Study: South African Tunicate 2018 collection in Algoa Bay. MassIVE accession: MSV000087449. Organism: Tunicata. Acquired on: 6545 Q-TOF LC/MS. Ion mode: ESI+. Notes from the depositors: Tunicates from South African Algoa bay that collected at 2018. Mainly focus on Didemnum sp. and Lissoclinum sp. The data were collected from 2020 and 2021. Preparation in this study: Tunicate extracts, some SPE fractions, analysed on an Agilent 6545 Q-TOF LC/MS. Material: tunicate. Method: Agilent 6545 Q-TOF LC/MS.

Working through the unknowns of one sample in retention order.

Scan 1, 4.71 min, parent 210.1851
[51.0234 19 [C4H3+], 52.9410 13, 53.0377 43 [C4H5+], 54.0412 11, 65.0392 8 [C5H5+], 67.0554 10, 68.0447 11, 77.0369 11, 78.0407 19, 80.0489 100 [C5H6N+], 81.0537 11, 92.0563 9, 93.0584 8, 94.0633 12, 120.0803 10, 127.0527 8, 153.0642 6, 166.0677 5]
Assignment: Ion C13H24NO+, likely [M+H]+ of C13H23NO; structure open. A better scan would help confirm this.

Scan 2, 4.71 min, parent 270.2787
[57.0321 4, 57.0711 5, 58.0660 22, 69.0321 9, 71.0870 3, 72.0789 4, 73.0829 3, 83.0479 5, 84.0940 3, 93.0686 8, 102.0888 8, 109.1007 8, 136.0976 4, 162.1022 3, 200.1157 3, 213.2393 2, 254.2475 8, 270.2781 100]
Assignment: Composition C17H36NO+; not identified further. A better scan would help confirm this.

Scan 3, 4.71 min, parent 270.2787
[57.0556 12, 57.0702 65 [C4H9+], 58.0652 100 [C3H8N+], 60.0439 11 [C2H6NO+], 69.0714 9, 79.0511 14, 84.0809 49 [C5H10N+], 88.0763 10 [C4H10NO+], 94.0645 12, 100.0745 17, 101.0853 9, 102.0905 24 [C5H12NO+], 124.0762 10, 150.0789 12, 157.0615 10, 157.0992 23, 159.1164 12, 182.1069 11]
Assignment: Ion formula probably C17H36NO+.

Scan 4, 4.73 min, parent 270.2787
[57.0693 17 [C4H9+], 58.0645 23 [C3H8N+], 62.0591 5 [C2H8NO+], 71.0870 4, 72.0798 5 [C4H10N+], 84.0807 11 [C5H10N+], 84.9595 4, 101.0581 4, 102.0905 17 [C5H12NO+], 120.0805 3, 133.0874 4, 133.1028 5, 136.0869 5, 147.1155 9, 187.0969 7, 215.1407 5, 229.9556 7, 270.2792 100 [precursor]]
Assignment: Ion C17H36NO+, likely [M+H]+ of C17H35NO; structure open.

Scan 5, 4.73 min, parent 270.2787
[56.0494 22 [C3H6N+], 56.9641 15, 57.0699 29 [C4H9+], 58.0648 100 [C3H8N+], 69.0583 20, 72.9378 15, 84.0817 4, 91.0539 7, 103.0265 8, 109.0758 17, 120.0804 15, 129.0699 22, 139.0568 9]
Assignment: Ion formula probably C17H36NO+.

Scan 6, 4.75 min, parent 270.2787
[51.0205 9, 55.0531 11, 57.0575 12, 57.0698 31 [C4H9+], 58.0651 100 [C3H8N+], 61.9848 12, 70.0650 41 [C4H8N+], 84.0816 85 [C5H10N+], 115.0512 13, 133.9559 26, 146.0960 27, 165.0678 8, 173.1026 29, 175.1353 15, 194.8779 6, 197.0809 16, 209.1236 17, 210.8712 8]
Assignment: Ion formula probably C17H36NO+.

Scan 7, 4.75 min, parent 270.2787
[55.0406 12, 55.0549 13 [C4H7+], 58.0655 100 [C3H8N+], 73.0841 11, 84.0818 14, 84.9592 9, 88.0229 8, 133.0755 2, 150.1005 3, 152.0607 19, 161.0993 3, 181.1000 12, 224.1200 6]
Assignment: Composition C17H36NO+; not identified further. A better scan would help confirm this.

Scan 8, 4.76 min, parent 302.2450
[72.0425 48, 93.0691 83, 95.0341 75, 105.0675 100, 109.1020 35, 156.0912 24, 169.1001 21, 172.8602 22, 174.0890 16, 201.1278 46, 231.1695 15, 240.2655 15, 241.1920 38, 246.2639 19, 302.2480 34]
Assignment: Small ions: 109.1020 C8H13+, 93.0691 C7H9+.

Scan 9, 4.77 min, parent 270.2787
[57.0693 17 [C4H9+], 58.0643 28 [C3H8N+], 71.0862 4 [C5H11+], 72.0810 8 [C4H10N+], 83.0861 6 [C6H11+], 84.0805 17 [C5H10N+], 90.0550 6, 106.0845 2, 116.0527 6, 131.0833 2, 142.0244 2, 186.1144 3, 197.1246 2, 208.1249 4, 212.2361 11 [C14H30N+], 215.1071 4, 231.0859 3, 270.2785 100 [precursor]]
Assignment: Ion C17H36NO+, likely [M]+ of C17H36NO; structure open.
Possible structures for C17H36NO [M]+ (probability): dodecyl-[(E)-3-hydroxyprop-1-enyl]-dimethylazanium, CCCCCCCCCCCC[N+](C)(C)C=CCO, p=27%; dodecyl-dimethyl-(oxiran-2-ylmethyl)azanium, CCCCCCCCCCCC[N+](C)(C)CC1CO1, p=10%; dodecyl-dimethyl-(2-oxopropyl)azanium, CCCCCCCCCCCC[N+](C)(C)CC(C)=O, p=4%; something else, p=59%

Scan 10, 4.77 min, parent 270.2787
[53.0369 17, 55.0546 33 [C4H7+], 57.0344 20 [C3H5O+], 57.0570 32, 57.0697 43 [C4H9+], 58.0648 100 [C3H8N+], 67.0551 8 [C5H7+], 72.0815 20 [C4H10N+], 74.0594 30 [C3H8NO+], 82.0641 14, 84.0806 50 [C5H10N+], 99.0540 30, 105.0694 15, 108.0795 30, 189.1285 19, 198.0915 8, 212.2352 8, 230.1369 7]
Assignment: Ion formula probably C17H36NO+.

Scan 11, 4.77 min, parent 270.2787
[51.9393 17, 53.0376 12 [C4H5+], 57.0560 26, 57.0686 5, 57.0791 4, 58.0653 100 [C3H8N+], 77.0390 26, 170.0731 9]
Assignment: Ion formula probably C17H36NO+.

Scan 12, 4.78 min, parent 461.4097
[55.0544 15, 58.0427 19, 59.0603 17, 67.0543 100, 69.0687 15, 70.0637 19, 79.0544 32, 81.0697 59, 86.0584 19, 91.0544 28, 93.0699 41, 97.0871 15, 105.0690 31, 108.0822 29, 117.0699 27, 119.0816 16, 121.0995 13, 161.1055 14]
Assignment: Small ions: 119.0816 C4H11N2O2+, 117.0699 C9H9+, 105.0690 C8H9+, 93.0699 C7H9+, 91.0544 C7H7+, 81.0697 C6H9+, 79.0544 C6H7+, 67.0543 C5H7+, 59.0603 C2H7N2+, 55.0544 C4H7+. Often a marker: 91.0544 (benzyl or tropylium); isomers are possible. Formula candidates: C29H53N2O2+, score 0.26.

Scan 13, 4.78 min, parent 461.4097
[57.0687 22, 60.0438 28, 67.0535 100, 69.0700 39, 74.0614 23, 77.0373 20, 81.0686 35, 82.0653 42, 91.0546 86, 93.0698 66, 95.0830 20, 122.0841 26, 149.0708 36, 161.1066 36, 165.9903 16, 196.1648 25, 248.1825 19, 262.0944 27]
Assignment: Formula candidates: C29H53N2O2+, score 0.56. Top candidate: [M+H]+ of C29H52N2O2. Assuming C29H53N2O2+: fragments: 161.1066 C10H13N2+, 149.0708 C8H9N2O+, 93.0698 C7H9+, 91.0546 C7H7+, 82.0653 C5H8N+, 69.0700 C5H9+, 67.0535 C5H7+, 60.0438 C2H6NO+.

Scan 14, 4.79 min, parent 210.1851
[53.0388 17 [C4H5+], 54.0449 6, 55.0534 7 [C4H7+], 56.0496 3, 57.0693 3, 65.0377 2, 67.0415 13, 67.0544 12 [C5H7+], 68.0505 6, 77.0386 5 [C6H5+], 79.0544 9 [C6H7+], 80.0495 100 [C5H6N+], 81.0565 12, 82.0620 3, 91.0531 4, 93.0579 4, 94.0641 10, 106.0643 3]
Assignment: Ion C13H24NO+, likely [M+H]+ of C13H23NO; structure open.

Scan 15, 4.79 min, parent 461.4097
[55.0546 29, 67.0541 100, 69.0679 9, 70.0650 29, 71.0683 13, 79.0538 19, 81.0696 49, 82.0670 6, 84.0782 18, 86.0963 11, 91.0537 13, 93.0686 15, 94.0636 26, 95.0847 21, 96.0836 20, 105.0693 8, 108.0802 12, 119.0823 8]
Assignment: Formula candidates: C29H53N2O2+, score 0.51. Top candidate: [M+H]+ of C29H52N2O2. Assuming C29H53N2O2+: fragment formulas: 119.0823 C4H11N2O2+, 108.0802 C7H10N+, 105.0693 C8H9+, 95.0847 C7H11+, 91.0537 C7H7+, 86.0963 C5H12N+, 81.0696 C6H9+, 79.0538 C6H7+, 70.0650 C4H8N+, 67.0541 C5H7+, 55.0546 C4H7+.

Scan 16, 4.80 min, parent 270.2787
[57.0326 12 [C3H5O+], 57.0694 92 [C4H9+], 58.0652 100 [C3H8N+], 68.0490 16 [C4H6N+], 73.0814 14, 84.0798 24 [C5H10N+], 102.0897 9, 114.1261 14, 117.0689 19, 118.0745 10, 119.0855 12, 123.9341 6, 131.0836 7, 144.0778 15, 147.0711 10, 155.0828 8, 189.1135 14, 199.1005 10]
Assignment: Ion formula probably C17H36NO+.
Possible structures for C17H35NO [M+H]+ (probability): 4-tridecylmorpholine, CCCCCCCCCCCCCN1CCOCC1, p=14%; something else, p=86%

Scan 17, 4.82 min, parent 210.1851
[54.0226 4, 54.0447 7, 55.0176 8 [C3H3O+], 55.0550 6 [C4H7+], 67.0402 13, 67.0537 23 [C5H7+], 69.0342 3, 77.0370 9, 80.0490 100 [C5H6N+], 81.0575 12, 84.0460 4, 91.0547 7 [C7H7+], 94.0642 11 [C6H8N+], 100.9562 4, 106.0651 12 [C7H8N+], 155.0580 5, 169.0595 4, 195.0952 3]
Assignment: Ion C13H24NO+, likely [M+H]+ of C13H23NO; structure open.

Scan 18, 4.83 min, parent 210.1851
[53.0396 31, 54.0329 11 [C3H4N+], 54.0451 10, 55.0540 12 [C4H7+], 63.0203 3, 65.0381 6 [C5H5+], 66.9846 7, 67.0415 12, 77.0362 9, 79.0547 14 [C6H7+], 80.0491 100 [C5H6N+], 81.0530 9, 84.9385 10, 94.0644 6 [C6H8N+], 108.0801 4, 115.0542 6, 155.0622 7, 168.0673 7]
Assignment: Ion C13H24NO+, likely [M+H]+ of C13H23NO; structure open.

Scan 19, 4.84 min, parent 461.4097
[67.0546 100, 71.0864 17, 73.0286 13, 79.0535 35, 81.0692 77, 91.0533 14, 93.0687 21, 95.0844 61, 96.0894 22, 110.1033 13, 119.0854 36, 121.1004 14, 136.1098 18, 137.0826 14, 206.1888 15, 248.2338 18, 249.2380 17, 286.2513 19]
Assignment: Small ions: 121.1004 C9H13+, 119.0854 C9H11+, 91.0533 C7H7+, 81.0692 C6H9+, 79.0535 C6H7+, 73.0286 C3H5O2+, 67.0546 C5H7+.

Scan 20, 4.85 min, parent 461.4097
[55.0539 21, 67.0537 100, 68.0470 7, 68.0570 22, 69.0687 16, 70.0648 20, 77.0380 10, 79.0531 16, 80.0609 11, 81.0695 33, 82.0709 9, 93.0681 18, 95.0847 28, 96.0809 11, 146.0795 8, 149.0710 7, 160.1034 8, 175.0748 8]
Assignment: Small ions: 96.0809 C6H10N+, 95.0847 C7H11+, 81.0695 C6H9+, 77.0380 C6H5+, 70.0648 C4H8N+, 67.0537 C5H7+, 55.0539 C4H7+. Often a marker: 70.0648 (proline immonium); isomers are possible. Formula candidates: C29H53N2O2+, score 0.45.

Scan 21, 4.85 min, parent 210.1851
[67.0416 16, 68.0484 15, 69.0688 10, 69.9837 14, 80.0492 100 [C5H6N+], 84.0432 10, 92.0584 14, 93.0681 10, 94.0673 13, 98.0603 15 [C5H8NO+], 127.0837 7, 136.1151 6, 145.0987 9, 150.0991 12, 155.0362 11, 170.1539 14 [C10H20NO+], 192.1701 7, 210.1850 8 [precursor]]
Assignment: Ion C13H24NO+, likely [M+H]+ of C13H23NO; structure open.

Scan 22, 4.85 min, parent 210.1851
[56.0487 29 [C3H6N+], 67.0417 49, 67.0529 33, 67.0781 1, 69.0448 13, 77.0386 23 [C6H5+], 79.0551 30 [C6H7+], 80.0487 100 [C5H6N+], 91.0541 14 [C7H7+], 93.0561 17, 94.0667 17, 103.9066 10, 127.8864 15, 129.0678 10, 167.0543 7, 184.0869 13]
Assignment: Ion formula probably C13H24NO+.

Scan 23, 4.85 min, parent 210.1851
[53.0394 82 [C4H5+], 55.0553 39, 57.9329 15, 67.0407 48, 70.0297 44 [C3H4NO+], 70.0623 2, 77.0395 63 [C6H5+], 79.0542 42 [C6H7+], 80.0497 100 [C5H6N+], 91.0546 25 [C7H7+], 105.0331 21, 105.0426 16, 128.0612 34, 165.0710 6]
Assignment: Ion formula probably C13H24NO+.
Possible structures for C13H23NO [M+H]+ (probability): Labienoxime, C=CC(C)=CCC(C)(C)C(=NO)C(C)C, p=14%; CCCC1CCC2C(CCC(=O)C2C)N1 (in silico), p=3%; something else, p=83%

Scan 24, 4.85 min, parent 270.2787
[57.0693 12 [C4H9+], 58.0645 24 [C3H8N+], 71.0852 2 [C5H11+], 84.0811 8 [C5H10N+], 86.1023 3, 102.0911 26 [C5H12NO+], 121.1024 3, 149.0934 5, 160.0782 2, 212.2409 2, 225.1629 2, 226.1666 4, 240.1489 2, 246.0890 4, 253.1269 2, 254.1923 3, 255.1718 2, 270.2787 100 [precursor]]
Assignment: Ion C17H36NO+, likely [M+H]+ of C17H35NO; structure open. A better scan would help confirm this.
Possible structures for C17H35NO [M+H]+ (probability): 4-tridecylmorpholine, CCCCCCCCCCCCCN1CCOCC1, p=24%; something else, p=76%

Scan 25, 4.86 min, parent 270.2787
[57.0704 42 [C4H9+], 58.0653 100 [C3H8N+], 66.0414 17, 71.0720 5, 77.0373 17, 84.0879 3, 102.9669 12, 117.0703 11, 131.1707 5, 152.0602 10, 168.0675 22, 219.1040 9]
Assignment: Ion formula probably C17H36NO+.
